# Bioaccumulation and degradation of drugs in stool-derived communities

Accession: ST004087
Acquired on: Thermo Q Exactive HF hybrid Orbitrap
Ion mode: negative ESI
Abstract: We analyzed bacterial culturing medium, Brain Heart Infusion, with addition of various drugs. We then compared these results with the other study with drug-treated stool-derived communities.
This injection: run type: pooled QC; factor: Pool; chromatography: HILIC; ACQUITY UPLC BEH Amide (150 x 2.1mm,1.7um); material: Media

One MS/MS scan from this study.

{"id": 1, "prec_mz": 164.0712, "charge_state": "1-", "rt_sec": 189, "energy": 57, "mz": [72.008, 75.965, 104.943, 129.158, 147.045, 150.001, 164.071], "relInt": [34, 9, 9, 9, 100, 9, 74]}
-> [M-H]- of C9H11NO2, probably Phenylalanine, NC(Cc1ccccc1)C(=O)O. Likely class: Carboxylic acids and derivatives.
Chance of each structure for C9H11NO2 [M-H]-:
  Phenylalanine, NC(Cc1ccccc1)C(=O)O, p=77%
  other, p=23%
Assigned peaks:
  72.008 C2H2NO2- (loss of C7H8)
  147.045 C9H7O2- (loss of NH3)
  164.071 C9H10NO2- precursor
